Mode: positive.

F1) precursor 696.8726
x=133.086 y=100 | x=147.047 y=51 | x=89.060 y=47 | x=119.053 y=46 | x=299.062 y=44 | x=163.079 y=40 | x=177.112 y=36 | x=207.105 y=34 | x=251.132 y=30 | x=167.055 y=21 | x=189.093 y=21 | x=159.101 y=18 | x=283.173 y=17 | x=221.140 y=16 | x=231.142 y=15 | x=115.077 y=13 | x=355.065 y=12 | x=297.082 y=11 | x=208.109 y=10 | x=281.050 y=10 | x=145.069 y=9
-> Small ions: 89.060 C4H9O2+. Possible markers: 89.060 (polyethylene glycol unit). No formula scored well. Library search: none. tR 7.0 min.

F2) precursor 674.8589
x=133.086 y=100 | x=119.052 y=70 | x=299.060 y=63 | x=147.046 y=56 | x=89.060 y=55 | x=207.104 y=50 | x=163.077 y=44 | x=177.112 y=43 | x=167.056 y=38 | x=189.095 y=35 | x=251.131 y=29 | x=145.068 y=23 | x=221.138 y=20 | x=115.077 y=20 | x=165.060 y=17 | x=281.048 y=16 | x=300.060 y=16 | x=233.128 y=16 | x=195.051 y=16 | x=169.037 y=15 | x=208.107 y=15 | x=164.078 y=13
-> Small ions: 89.060 C4H9O2+. Possible markers: 89.060 (polyethylene glycol unit). No formula scored well. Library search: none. tR 7.0 min.

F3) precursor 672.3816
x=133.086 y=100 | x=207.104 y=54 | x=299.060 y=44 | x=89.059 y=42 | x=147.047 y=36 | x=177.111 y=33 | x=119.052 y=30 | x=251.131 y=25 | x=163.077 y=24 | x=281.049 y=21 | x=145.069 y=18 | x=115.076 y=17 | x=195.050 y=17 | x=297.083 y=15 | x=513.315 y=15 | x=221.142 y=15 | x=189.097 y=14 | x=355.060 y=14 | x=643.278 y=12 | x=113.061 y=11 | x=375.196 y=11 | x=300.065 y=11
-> Small ions: 115.076 C6H11O2+, 89.059 C4H9O2+. Possible markers: 89.059 (polyethylene glycol unit). No formula scored well. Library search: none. tR 7.0 min.

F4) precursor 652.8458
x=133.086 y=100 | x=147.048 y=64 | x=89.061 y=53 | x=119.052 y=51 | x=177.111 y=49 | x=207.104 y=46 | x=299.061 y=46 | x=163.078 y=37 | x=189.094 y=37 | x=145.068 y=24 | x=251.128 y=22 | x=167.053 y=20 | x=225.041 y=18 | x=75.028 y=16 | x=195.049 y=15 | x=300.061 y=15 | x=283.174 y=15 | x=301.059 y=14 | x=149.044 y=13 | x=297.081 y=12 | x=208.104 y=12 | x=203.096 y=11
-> Small ions: 89.061 C4H9O2+. Possible markers: 89.061 (polyethylene glycol unit). No formula scored well. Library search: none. tR 7.0 min.

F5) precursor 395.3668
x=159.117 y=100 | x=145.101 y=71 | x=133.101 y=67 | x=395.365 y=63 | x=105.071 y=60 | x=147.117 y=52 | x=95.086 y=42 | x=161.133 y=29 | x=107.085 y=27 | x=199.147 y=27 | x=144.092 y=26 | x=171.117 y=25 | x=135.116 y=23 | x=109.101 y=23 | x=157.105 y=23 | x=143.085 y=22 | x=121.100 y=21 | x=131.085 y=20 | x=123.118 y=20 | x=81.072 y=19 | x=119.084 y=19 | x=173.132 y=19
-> Ion C29H47+, likely [M+H-2H2O]+ of C29H50O2; structure open. Class: Steroids and steroid derivatives. Estimated probability 0.85. tR 7.1 min.
Fragment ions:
  95.086 C7H11+
  105.071 C8H9+
  107.085 C8H11+
  109.101 C8H13+
  121.100 C9H13+
  123.118 C9H15+
  131.085 C10H11+
  135.116 C10H15+
  143.085 C11H11+
  145.101 C11H13+
  147.117 C11H15+
  159.117 C12H15+
  161.133 C12H17+
  171.117 C13H15+
  173.132 C13H17+
  199.147 C15H19+
  395.365 C29H47+ (precursor)

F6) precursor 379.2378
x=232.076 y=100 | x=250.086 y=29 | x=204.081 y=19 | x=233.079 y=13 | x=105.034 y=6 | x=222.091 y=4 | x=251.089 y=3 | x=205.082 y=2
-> [M+NH4]+ of C24H27NO2; best candidate, uncertain: Octocrylene, CCCCC(CC)COC(=O)C(C#N)=C(c1ccccc1)c1ccccc1. Much of the strong signal is not assigned to this ion. tR 7.2 min.

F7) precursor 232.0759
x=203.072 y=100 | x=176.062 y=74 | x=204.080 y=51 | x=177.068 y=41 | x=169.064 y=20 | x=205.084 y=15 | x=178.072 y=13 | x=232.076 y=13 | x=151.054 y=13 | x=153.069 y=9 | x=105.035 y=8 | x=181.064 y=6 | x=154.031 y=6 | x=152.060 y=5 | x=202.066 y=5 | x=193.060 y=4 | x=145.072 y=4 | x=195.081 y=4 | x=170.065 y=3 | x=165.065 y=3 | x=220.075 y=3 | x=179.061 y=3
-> Best ion formula, uncertain: C16H10NO+. May be an in-source fragment. Estimated probability 0.66. tR 7.2 min.
Fragment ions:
  151.054 C12H7+
  176.062 C14H8+•
  202.066 C15H8N+
  203.072 C15H9N+•
  204.080 C15H10N+
  232.076 C16H10NO+ (precursor)

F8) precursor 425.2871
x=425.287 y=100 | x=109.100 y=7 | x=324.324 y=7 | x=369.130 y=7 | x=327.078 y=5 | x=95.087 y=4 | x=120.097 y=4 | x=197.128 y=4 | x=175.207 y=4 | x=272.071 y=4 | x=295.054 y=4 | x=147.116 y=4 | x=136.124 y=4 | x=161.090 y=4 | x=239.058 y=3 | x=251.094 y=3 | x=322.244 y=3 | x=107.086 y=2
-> Tentatively Span 40, CCCCCCCCCCCCCCCC(=O)OCC(O)C1OCC(O)C1O or a related isomer (C22H42O6, [M+Na]+). tR 7.3 min.

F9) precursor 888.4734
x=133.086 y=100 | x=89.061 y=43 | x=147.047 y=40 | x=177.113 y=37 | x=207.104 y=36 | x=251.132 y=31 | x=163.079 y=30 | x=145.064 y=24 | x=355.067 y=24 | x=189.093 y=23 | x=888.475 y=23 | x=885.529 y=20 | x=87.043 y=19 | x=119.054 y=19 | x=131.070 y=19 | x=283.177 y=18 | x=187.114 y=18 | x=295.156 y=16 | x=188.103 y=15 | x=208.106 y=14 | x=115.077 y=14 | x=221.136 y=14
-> Small ions: 87.043 C4H7O2+. No formula scored well. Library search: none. tR 7.4 min.

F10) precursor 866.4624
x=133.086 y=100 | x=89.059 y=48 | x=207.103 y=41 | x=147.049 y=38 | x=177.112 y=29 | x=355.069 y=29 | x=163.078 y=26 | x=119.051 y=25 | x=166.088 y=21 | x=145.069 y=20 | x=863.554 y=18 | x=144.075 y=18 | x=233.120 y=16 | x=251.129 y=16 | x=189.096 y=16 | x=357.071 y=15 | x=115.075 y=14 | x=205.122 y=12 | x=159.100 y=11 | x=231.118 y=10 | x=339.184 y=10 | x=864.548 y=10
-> Small ions: 89.059 C4H9O2+. Possible markers: 89.059 (polyethylene glycol unit). No formula scored well. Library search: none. tR 7.4 min.

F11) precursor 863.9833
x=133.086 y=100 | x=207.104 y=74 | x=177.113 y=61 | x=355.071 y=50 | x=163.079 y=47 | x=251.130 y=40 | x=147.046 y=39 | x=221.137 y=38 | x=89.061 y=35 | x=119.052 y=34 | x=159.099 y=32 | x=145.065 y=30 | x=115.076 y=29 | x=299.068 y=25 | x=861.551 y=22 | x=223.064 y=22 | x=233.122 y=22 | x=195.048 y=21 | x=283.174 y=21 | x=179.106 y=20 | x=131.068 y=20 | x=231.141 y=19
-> Small ions: 115.076 C6H11O2+, 89.061 C4H9O2+. Possible markers: 89.061 (polyethylene glycol unit). No formula scored well. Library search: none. tR 7.4 min.

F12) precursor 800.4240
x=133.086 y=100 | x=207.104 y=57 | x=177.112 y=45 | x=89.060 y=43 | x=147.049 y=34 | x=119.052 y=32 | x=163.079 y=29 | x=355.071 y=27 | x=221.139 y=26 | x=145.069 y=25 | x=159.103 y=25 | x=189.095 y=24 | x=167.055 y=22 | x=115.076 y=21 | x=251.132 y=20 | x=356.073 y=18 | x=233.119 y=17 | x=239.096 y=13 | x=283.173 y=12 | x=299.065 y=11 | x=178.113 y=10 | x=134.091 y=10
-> Small ions: 89.060 C4H9O2+. Possible markers: 89.060 (polyethylene glycol unit). No formula scored well. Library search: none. tR 7.5 min.

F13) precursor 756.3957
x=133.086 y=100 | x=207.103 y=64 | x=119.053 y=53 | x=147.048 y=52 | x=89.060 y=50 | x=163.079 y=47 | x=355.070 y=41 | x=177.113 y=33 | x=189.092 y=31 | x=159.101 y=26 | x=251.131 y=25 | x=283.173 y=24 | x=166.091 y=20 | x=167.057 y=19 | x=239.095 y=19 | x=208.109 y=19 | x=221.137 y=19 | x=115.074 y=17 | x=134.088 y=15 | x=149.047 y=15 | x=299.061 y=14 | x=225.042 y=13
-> Small ions: 89.060 C4H9O2+. Possible markers: 89.060 (polyethylene glycol unit). No formula scored well. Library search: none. tR 7.5 min.

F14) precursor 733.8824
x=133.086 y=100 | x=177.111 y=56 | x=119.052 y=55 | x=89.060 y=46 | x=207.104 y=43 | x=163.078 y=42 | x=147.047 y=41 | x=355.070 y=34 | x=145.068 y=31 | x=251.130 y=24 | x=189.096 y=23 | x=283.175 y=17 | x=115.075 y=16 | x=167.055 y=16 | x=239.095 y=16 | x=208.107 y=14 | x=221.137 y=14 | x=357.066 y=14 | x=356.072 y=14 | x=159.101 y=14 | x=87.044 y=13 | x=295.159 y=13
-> Small ions: 89.060 C4H9O2+, 87.044 C4H7O2+. Possible markers: 89.060 (polyethylene glycol unit). No formula scored well. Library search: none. tR 7.5 min.

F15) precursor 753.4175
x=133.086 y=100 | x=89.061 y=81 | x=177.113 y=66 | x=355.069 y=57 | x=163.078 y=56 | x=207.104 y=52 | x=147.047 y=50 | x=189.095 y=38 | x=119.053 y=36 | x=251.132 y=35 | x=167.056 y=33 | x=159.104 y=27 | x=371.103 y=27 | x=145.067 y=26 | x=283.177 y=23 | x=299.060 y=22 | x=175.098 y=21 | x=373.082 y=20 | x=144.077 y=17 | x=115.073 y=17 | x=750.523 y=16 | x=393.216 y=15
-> Small ions: 89.061 C4H9O2+. Possible markers: 89.061 (polyethylene glycol unit). No formula scored well. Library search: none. tR 7.5 min.

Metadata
Source: Homo sapiens
Instrument: maXis
Preparation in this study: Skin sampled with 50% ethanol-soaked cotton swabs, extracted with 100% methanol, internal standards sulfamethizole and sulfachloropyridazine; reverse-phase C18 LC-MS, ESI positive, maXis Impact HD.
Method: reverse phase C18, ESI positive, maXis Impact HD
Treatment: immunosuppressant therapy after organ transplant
Material: face skin swab
Extract: methanol 100%
Side: Right
Clinical group: transplant recipients, chronic illness
Time: clinic visit
Study: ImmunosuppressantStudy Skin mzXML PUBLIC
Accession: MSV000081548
